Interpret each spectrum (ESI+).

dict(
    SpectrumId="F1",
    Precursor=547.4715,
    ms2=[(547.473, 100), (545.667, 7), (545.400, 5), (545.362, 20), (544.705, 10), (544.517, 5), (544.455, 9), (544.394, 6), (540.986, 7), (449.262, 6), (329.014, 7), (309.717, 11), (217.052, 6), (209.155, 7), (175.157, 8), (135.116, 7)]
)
The ion is C35H63O4+. Another ion of the same compound would help confirm this. Elutes at 705 s.

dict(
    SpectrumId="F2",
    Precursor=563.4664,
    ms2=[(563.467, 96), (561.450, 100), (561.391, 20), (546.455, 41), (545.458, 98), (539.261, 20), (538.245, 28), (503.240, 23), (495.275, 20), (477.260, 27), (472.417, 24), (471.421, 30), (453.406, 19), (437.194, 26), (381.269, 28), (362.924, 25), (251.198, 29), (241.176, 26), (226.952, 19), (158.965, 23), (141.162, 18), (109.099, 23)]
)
Tentative composition C35H63O5+. Elutes at 574 s.

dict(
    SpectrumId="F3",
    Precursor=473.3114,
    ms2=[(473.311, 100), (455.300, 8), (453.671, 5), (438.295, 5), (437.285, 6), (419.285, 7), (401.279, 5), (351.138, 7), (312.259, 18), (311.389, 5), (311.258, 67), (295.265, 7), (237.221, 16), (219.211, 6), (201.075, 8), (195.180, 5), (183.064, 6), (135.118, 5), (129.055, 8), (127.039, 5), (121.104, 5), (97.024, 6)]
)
Tentative composition C25H45O8+. Confidence 0.57. Elutes at 336 s.
Peak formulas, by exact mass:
- 127.039: C6H7O3+
- 129.055: C6H9O3+
- 135.118: C10H15+
- 183.064: C9H11O4+
- 201.075: C9H13O5+
- 219.211: C16H27+
- 237.221: C16H29O+
- 295.265: C19H35O2+
- 311.258: C19H35O3+
- 437.285: C25H41O6+ (2 H2O lost)
- 455.300: C25H43O7+ (H2O lost)
- 473.311: C25H45O8+ precursor

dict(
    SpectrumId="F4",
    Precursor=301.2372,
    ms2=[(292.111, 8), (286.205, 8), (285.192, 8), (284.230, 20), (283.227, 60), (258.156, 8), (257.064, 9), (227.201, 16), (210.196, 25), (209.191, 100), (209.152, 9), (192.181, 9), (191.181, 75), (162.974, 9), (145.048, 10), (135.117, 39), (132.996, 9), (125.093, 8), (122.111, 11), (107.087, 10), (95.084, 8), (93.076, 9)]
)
C17H33O4+; most likely C17H32O4 as [M+H]+. No structure assigned. Confidence 0.76. Elutes at 254 s.
Peak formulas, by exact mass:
- 95.084: C7H11+
- 107.087: C8H11+
- 135.117: C10H15+
- 145.048: C6H9O4+
- 191.181: C14H23+
- 209.191: C14H25O+ (C3H8O3 lost)
- 227.201: C14H27O2+ (C3H6O2 lost)
- 283.227: C17H31O3+ (H2O lost)

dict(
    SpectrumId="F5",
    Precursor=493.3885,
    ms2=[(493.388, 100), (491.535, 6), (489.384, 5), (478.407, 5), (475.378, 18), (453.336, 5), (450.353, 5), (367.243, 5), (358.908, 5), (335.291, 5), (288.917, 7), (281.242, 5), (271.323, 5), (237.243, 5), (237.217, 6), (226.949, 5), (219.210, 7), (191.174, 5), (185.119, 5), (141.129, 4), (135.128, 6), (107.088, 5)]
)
Tentative composition C30H53O5+. Elutes at 572 s.

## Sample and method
Source: Cyanobacteria
MS platform: maXis
Preparation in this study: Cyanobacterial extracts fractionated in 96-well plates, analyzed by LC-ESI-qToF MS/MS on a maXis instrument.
Sample: method: LC-ESI-qToF MS/MS, maXis
Title: Cyanobacteria
